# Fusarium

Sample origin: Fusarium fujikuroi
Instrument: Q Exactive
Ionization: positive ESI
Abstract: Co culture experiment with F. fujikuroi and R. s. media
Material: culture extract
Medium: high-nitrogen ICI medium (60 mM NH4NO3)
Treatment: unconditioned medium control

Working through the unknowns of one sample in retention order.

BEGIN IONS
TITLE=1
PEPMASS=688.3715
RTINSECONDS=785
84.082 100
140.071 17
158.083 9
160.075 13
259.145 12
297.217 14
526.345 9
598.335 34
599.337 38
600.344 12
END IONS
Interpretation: By mass alone: 140.071 C7H10NO2+, 84.082 C5H10N+. Possible markers: 84.082 (lysine or pipecolate immonium). No formula scored well. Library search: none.

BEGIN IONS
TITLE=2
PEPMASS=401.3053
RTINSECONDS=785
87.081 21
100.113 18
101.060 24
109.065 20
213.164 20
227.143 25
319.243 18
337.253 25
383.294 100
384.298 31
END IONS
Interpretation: [M+H-2H2O]+ of C26H44O5; probably CCOC(=O)CCC(C)C1CCC2C3C(O)CC4CC(O)CCC4(C)C3CC(O)C12C or a near isomer. Confidence 0.73.
Annotated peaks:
  87.081 C5H11O+
  101.060 C5H9O2+
  109.065 C7H9O+
  213.164 C16H21+
  227.143 C16H19O+
  319.243 C24H31+
  337.253 C24H33O+
  383.294 C26H39O2+
Possible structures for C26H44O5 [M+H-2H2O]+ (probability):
  CCOC(=O)CCC(C)C1CCC2C3C(O)CC4CC(O)CCC4(C)C3CC(O)C12C, p=0.45
  CCOC(=O)CCC(C)C1CCC2C3C(O)C(O)C4CC(O)CCC4(C)C3CCC12C, p=0.04
  CCOC1CCC2(C)C(C1)CC(O)C1C2CC(O)C2(C)C(C(C)CCC(=O)O)CCC12, p=0.04
  CC(CCC(=O)OCCO)C1CCC2C3C(O)CC4CCCCC4(C)C3CC(O)C12C (in silico), p=0.03
  something else, p=0.44

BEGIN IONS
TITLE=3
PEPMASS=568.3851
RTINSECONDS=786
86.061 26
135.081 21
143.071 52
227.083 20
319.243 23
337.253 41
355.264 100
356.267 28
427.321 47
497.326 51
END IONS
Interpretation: Ion formula probably C31H54NO8+. Confidence 0.80.
Annotated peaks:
  135.081 C9H11O+
  427.321 C28H43O3+
  497.326 C31H45O5+

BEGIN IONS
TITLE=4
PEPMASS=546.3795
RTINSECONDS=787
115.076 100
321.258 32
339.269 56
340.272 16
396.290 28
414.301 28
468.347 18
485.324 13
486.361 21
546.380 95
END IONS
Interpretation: Ion formula probably C32H52NO6+. Confidence 0.82.
Annotated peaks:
  115.076 C6H11O2+
  321.258 C24H33+
  339.269 C24H35O+
  396.290 C26H38NO2+
  414.301 C26H40NO3+
  468.347 C30H46NO3+
  486.361 C30H48NO4+
  546.380 C32H52NO6+ (precursor)

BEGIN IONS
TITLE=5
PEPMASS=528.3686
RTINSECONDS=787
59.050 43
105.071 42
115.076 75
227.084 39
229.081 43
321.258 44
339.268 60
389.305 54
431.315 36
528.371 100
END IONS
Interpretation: Ion formula probably C32H50NO5+. This ion alone may not settle the call. Confidence 0.79.
Annotated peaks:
  105.071 C8H9+
  115.076 C6H11O2+
  321.258 C24H33+
  339.268 C24H35O+
  389.305 C25H41O3+
  431.315 C27H43O4+
  528.371 C32H50NO5+ (precursor)

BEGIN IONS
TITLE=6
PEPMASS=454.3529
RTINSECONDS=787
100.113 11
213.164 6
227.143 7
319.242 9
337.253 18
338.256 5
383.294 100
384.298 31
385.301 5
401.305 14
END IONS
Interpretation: [M+NH4]+ of C26H44O5; probably CCOC(=O)CCC(C)C1CCC2C3C(O)CC4CC(O)CCC4(C)C3CC(O)C12C or a near isomer. Class: Steroids and steroid derivatives. Confidence 0.85.
Annotated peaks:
  213.164 C16H21+
  227.143 C16H19O+
  337.253 C24H33O+
  383.294 C26H39O2+
  401.305 C26H41O3+
Possible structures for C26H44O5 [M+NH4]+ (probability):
  CCOC(=O)CCC(C)C1CCC2C3C(O)CC4CC(O)CCC4(C)C3CC(O)C12C, p=0.47
  CCOC(=O)CCC(C)C1CCC2C3C(O)C(O)C4CC(O)CCC4(C)C3CCC12C, p=0.05
  CCC1C(O)C2C(CCC3(C)C2CC(O)C3C(C)CCC(=O)O)C2(C)CCC(O)CC12, p=0.04
  CCC1(O)CC2CC(O)CCC2(C)C2CC(O)C3(C)C(C(C)CCC(=O)O)CCC3C21, p=0.04
  something else, p=0.40

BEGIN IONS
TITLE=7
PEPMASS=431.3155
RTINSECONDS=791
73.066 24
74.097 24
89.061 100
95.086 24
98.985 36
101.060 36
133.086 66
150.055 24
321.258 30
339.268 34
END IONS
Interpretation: Ion formula probably C27H43O4+. Confidence 0.79.
Annotated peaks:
  73.066 C4H9O+
  95.086 C7H11+
  101.060 C5H9O2+
  321.258 C24H33+
  339.268 C24H35O+

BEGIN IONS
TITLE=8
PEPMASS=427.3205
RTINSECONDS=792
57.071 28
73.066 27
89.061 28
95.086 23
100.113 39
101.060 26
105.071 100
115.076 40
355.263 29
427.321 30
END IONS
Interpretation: Ion formula probably C28H43O3+. Confidence 0.79.
Annotated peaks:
  57.071 C4H9+
  73.066 C4H9O+
  95.086 C7H11+
  101.060 C5H9O2+
  105.071 C8H9+
  115.076 C6H11O2+
  355.263 C24H35O2+
  427.321 C28H43O3+ (precursor)
